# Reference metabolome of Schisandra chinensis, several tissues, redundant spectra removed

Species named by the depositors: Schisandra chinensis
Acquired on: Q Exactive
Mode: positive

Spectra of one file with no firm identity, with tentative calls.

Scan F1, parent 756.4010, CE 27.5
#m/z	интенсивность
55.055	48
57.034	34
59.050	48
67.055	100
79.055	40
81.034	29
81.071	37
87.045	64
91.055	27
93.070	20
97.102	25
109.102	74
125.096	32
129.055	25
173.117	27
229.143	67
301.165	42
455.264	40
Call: Fragments with one fitting formula: 173.117 C9H17O3+, 129.055 C6H9O3+, 125.096 C8H13O+, 109.102 C8H13+, 97.102 C7H13+, 93.070 C7H9+, 91.055 C7H7+, 87.045 C4H7O2+. Possible markers: 91.055 (benzyl or tropylium).

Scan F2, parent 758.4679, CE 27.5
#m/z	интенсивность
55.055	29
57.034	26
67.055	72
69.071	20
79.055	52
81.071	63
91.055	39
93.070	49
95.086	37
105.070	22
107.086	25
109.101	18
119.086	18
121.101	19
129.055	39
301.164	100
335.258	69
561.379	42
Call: Ion C39H68NO13+, likely [M+NH4]+ of C39H64O13; structure open.
Assigned peaks: 561.379 C33H53O7+; 335.258 C21H35O3+; 301.164 C15H25O6+; 129.055 C6H9O3+; 121.101 C9H13+; 119.086 C9H11+; 109.101 C8H13+; 107.086 C8H11+; 105.070 C8H9+; 95.086 C7H11+; 93.070 C7H9+; 91.055 C7H7+; 81.071 C6H9+; 79.055 C6H7+; 69.071 C5H9+; 67.055 C5H7+; 57.034 C3H5O+; 55.055 C4H7+

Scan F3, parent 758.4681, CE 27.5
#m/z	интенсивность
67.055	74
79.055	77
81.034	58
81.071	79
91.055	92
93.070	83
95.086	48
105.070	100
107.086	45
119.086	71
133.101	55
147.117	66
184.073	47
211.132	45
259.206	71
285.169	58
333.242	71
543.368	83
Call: Fragments with one fitting formula: 147.117 C11H15+, 133.101 C10H13+, 119.086 C9H11+, 107.086 C8H11+, 105.070 C8H9+, 95.086 C7H11+, 93.070 C7H9+, 91.055 C7H7+, 81.071 C6H9+. Possible markers: 91.055 (benzyl or tropylium).

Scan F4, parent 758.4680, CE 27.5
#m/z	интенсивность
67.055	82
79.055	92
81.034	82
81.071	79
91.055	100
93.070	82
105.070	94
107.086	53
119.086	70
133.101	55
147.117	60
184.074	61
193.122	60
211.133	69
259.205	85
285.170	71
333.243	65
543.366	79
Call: Fragments with one fitting formula: 147.117 C11H15+, 133.101 C10H13+, 119.086 C9H11+, 107.086 C8H11+, 105.070 C8H9+, 93.070 C7H9+, 91.055 C7H7+. Possible markers: 91.055 (benzyl or tropylium).

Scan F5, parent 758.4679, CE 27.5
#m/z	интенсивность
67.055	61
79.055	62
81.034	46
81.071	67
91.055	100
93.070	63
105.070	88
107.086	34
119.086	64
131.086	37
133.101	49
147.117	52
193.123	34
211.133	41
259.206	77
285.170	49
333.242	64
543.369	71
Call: Ion C39H68NO13+, likely [M+NH4]+ of C39H64O13; structure open.
Assigned peaks: 333.242 C21H33O3+; 285.170 C15H25O5+; 259.206 C18H27O+; 211.133 C12H19O3+; 193.123 C12H17O2+; 147.117 C11H15+; 133.101 C10H13+; 131.086 C10H11+; 119.086 C9H11+; 107.086 C8H11+; 105.070 C8H9+; 93.070 C7H9+; 91.055 C7H7+; 81.071 C6H9+; 81.034 C5H5O+; 79.055 C6H7+; 67.055 C5H7+

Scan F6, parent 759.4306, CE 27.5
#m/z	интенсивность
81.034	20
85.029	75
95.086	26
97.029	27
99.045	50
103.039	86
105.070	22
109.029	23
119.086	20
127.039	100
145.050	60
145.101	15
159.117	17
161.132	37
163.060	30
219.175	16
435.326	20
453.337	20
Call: Best ion formula, uncertain: C42H63O12+.
Assigned peaks: 453.337 C30H45O3+; 435.326 C30H43O2+; 219.175 C15H23O+; 163.060 C6H11O5+; 161.132 C12H17+; 159.117 C12H15+; 145.101 C11H13+; 145.050 C6H9O4+; 127.039 C6H7O3+; 119.086 C9H11+; 109.029 C6H5O2+; 105.070 C8H9+; 103.039 C4H7O3+; 99.045 C5H7O2+; 97.029 C5H5O2+; 95.086 C7H11+; 85.029 C4H5O2+; 81.034 C5H5O+

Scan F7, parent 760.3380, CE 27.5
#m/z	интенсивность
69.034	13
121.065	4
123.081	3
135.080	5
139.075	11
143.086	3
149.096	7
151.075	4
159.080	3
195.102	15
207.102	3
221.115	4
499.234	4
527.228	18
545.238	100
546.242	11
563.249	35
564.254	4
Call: Ion C35H54NO17+, likely [M+NH4]+ of C35H50O17; structure open. Some main peaks are unassigned, so the spectrum may be mixed.

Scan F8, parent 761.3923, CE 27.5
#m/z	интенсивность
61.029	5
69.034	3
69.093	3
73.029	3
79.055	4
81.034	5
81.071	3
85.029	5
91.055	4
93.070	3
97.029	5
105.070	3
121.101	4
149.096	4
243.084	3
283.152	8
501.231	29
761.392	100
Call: Ion C35H62NaO16+, likely [M+Na]+ of C35H62O16; structure open.
Assigned peaks: 761.392 C35H62NaO16+ (precursor); 501.231 C22H38NaO11+; 283.152 C13H24NaO5+; 243.084 C9H16NaO6+; 149.096 C10H13O+; 121.101 C9H13+; 105.070 C8H9+; 97.029 C5H5O2+; 93.070 C7H9+; 91.055 C7H7+; 85.029 C4H5O2+; 81.071 C6H9+; 81.034 C5H5O+; 79.055 C6H7+; 73.029 C3H5O2+; 69.034 C4H5O+; 61.029 C2H5O2+

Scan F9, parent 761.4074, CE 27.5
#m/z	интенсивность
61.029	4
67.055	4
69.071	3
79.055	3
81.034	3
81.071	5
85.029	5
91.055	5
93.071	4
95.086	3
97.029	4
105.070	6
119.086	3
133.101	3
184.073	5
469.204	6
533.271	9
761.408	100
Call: Fragments with one fitting formula: 133.101 C10H13+, 119.086 C9H11+, 105.070 C8H9+, 97.029 C5H5O2+, 93.071 C7H9+, 91.055 C7H7+, 85.029 C4H5O2+. Possible markers: 91.055 (benzyl or tropylium).

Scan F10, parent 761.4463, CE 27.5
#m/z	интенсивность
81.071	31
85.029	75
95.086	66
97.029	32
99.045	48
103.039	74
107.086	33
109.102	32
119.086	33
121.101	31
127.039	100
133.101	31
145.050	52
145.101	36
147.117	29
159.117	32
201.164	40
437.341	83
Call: Best ion formula, uncertain: C42H65O12+.
Assigned peaks: 437.341 C30H45O2+; 201.164 C15H21+; 159.117 C12H15+; 147.117 C11H15+; 145.101 C11H13+; 145.050 C6H9O4+; 133.101 C10H13+; 127.039 C6H7O3+; 121.101 C9H13+; 119.086 C9H11+; 109.102 C8H13+; 107.086 C8H11+; 103.039 C4H7O3+; 99.045 C5H7O2+; 97.029 C5H5O2+; 95.086 C7H11+; 85.029 C4H5O2+; 81.071 C6H9+

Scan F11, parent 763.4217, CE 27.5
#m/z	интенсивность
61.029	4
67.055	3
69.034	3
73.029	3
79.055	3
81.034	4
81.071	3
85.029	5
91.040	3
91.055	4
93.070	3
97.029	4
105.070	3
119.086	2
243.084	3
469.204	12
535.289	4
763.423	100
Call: Best ion formula, uncertain: C39H64NaO13+.
Assigned peaks: 763.423 C39H64NaO13+ (precursor); 535.289 C27H44NaO9+; 469.204 C21H34NaO10+; 243.084 C9H16NaO6+; 119.086 C9H11+; 105.070 C8H9+; 97.029 C5H5O2+; 93.070 C7H9+; 91.055 C7H7+; 91.040 C3H7O3+; 85.029 C4H5O2+; 81.071 C6H9+; 81.034 C5H5O+; 79.055 C6H7+; 73.029 C3H5O2+; 69.034 C4H5O+; 67.055 C5H7+; 61.029 C2H5O2+

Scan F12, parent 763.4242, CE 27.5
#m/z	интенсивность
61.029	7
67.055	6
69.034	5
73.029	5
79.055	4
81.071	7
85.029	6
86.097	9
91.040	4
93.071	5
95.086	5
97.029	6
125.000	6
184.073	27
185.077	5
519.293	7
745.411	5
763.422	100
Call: Fragments with one fitting formula: 97.029 C5H5O2+, 95.086 C7H11+, 93.071 C7H9+, 91.040 C3H7O3+, 86.097 C5H12N+, 81.071 C6H9+, 79.055 C6H7+.

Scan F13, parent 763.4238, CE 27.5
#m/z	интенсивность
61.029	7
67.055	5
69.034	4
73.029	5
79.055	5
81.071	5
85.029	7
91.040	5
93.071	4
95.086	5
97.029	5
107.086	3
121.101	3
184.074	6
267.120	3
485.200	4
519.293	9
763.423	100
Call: Fragments with one fitting formula: 121.101 C9H13+, 107.086 C8H11+, 97.029 C5H5O2+, 95.086 C7H11+, 91.040 C3H7O3+, 85.029 C4H5O2+.

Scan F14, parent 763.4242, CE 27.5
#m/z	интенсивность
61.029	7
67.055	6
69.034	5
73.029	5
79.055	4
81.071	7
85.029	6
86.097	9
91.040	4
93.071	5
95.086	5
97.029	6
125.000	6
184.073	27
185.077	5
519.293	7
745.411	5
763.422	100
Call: Fragments with one fitting formula: 97.029 C5H5O2+, 95.086 C7H11+, 93.071 C7H9+, 91.040 C3H7O3+, 86.097 C5H12N+, 81.071 C6H9+, 79.055 C6H7+.

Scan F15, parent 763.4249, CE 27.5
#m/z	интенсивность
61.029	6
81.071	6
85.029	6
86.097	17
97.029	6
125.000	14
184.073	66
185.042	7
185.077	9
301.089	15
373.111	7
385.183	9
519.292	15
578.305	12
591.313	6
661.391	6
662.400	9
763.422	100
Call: Fragments with one fitting formula: 97.029 C5H5O2+, 86.097 C5H12N+, 85.029 C4H5O2+.

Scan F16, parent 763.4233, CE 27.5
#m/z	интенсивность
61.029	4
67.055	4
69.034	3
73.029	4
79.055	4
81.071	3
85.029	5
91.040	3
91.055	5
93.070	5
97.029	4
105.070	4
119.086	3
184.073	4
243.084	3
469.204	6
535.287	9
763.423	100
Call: Fragments with one fitting formula: 119.086 C9H11+, 105.070 C8H9+, 97.029 C5H5O2+, 93.070 C7H9+, 91.055 C7H7+, 91.040 C3H7O3+. Possible markers: 91.055 (benzyl or tropylium).

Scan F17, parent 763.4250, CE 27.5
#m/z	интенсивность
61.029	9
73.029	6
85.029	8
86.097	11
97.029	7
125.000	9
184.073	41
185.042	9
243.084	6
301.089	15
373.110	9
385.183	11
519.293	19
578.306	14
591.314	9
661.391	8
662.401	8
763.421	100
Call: Fragments with one fitting formula: 97.029 C5H5O2+, 86.097 C5H12N+, 85.029 C4H5O2+.

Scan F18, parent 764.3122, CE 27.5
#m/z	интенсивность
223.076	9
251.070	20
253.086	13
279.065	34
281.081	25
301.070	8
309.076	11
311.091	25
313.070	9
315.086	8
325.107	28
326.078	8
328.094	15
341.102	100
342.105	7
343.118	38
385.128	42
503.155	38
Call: Best ion formula, uncertain: C37H50NO16+.
Assigned peaks: 503.155 C25H27O11+; 385.128 C21H21O7+; 343.118 C19H19O6+; 341.102 C19H17O6+; 328.094 C18H16O6+•; 325.107 C19H17O5+; 315.086 C17H15O6+; 311.091 C18H15O5+; 309.076 C18H13O5+; 301.070 C16H13O6+; 281.081 C17H13O4+; 279.065 C17H11O4+; 253.086 C16H13O3+; 251.070 C16H11O3+; 223.076 C15H11O2+

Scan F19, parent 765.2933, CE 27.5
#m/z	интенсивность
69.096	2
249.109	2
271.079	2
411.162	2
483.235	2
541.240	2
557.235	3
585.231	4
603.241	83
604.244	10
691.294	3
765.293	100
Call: Ion C35H50NaO17+, likely [M+Na]+ of C35H50O17; structure open.
Assigned peaks: 765.293 C35H50NaO17+ (precursor); 603.241 C29H40NaO12+; 585.231 C29H38NaO11+

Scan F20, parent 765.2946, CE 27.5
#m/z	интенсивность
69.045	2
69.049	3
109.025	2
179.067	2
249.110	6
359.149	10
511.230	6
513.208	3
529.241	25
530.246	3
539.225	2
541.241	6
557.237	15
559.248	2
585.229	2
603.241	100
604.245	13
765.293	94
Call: Ion C35H50NaO17+, likely [M+Na]+ of C35H50O17; structure open.
Assigned peaks: 765.293 C35H50NaO17+ (precursor); 603.241 C29H40NaO12+; 557.237 C28H38NaO10+; 541.241 C28H38NaO9+; 529.241 C27H38NaO9+; 511.230 C27H36NaO8+; 359.149 C20H23O6+; 249.110 C12H18NaO4+

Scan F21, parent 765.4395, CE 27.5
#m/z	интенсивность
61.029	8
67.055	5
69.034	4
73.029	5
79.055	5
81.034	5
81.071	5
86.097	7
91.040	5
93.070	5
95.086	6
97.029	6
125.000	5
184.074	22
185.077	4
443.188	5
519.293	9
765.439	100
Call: Fragments with one fitting formula: 97.029 C5H5O2+, 95.086 C7H11+, 93.070 C7H9+, 91.040 C3H7O3+.

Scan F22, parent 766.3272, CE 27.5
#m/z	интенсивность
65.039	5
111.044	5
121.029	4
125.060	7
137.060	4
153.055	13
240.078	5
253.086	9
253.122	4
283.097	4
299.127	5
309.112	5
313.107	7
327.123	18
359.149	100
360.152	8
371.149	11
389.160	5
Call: Ion C37H52NO16+, likely [M+NH4]+ of C37H48O16; structure open. Class: 2-arylbenzofuran flavonoids.
Assigned peaks: 389.160 C21H25O7+; 371.149 C21H23O6+; 359.149 C20H23O6+; 327.123 C19H19O5+; 313.107 C18H17O5+; 309.112 C19H17O4+; 283.097 C17H15O4+; 253.122 C17H17O2+; 253.086 C16H13O3+; 153.055 C8H9O3+; 137.060 C8H9O2+; 125.060 C7H9O2+; 121.029 C7H5O2+; 111.044 C6H7O2+; 65.039 C5H5+

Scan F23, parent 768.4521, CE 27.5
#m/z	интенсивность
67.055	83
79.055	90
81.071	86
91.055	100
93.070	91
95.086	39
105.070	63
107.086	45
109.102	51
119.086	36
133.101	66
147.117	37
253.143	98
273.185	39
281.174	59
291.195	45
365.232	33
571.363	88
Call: Ion C40H66NO13+, likely [M+NH4]+ of C40H62O13; structure open.
Assigned peaks: 571.363 C34H51O7+; 365.232 C21H33O5+; 291.195 C18H27O3+; 281.174 C16H25O4+; 273.185 C18H25O2+; 253.143 C14H21O4+; 147.117 C11H15+; 133.101 C10H13+; 119.086 C9H11+; 109.102 C8H13+; 107.086 C8H11+; 105.070 C8H9+; 95.086 C7H11+; 93.070 C7H9+; 91.055 C7H7+; 81.071 C6H9+; 79.055 C6H7+; 67.055 C5H7+

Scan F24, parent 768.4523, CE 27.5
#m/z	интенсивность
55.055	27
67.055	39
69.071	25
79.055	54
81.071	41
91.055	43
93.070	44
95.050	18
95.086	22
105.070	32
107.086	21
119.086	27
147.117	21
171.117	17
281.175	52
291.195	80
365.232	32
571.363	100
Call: Ion C40H66NO13+, likely [M+NH4]+ of C40H62O13; structure open.
Assigned peaks: 571.363 C34H51O7+; 365.232 C21H33O5+; 291.195 C18H27O3+; 281.175 C16H25O4+; 171.117 C13H15+; 147.117 C11H15+; 119.086 C9H11+; 107.086 C8H11+; 105.070 C8H9+; 95.086 C7H11+; 95.050 C6H7O+; 93.070 C7H9+; 91.055 C7H7+; 81.071 C6H9+; 79.055 C6H7+; 69.071 C5H9+; 67.055 C5H7+; 55.055 C4H7+

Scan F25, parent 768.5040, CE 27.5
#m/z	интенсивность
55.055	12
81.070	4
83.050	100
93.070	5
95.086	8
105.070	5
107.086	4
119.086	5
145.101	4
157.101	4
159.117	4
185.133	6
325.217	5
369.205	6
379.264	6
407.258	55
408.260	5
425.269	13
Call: Fragments with one fitting formula: 105.070 C8H9+, 95.086 C7H11+, 93.070 C7H9+.
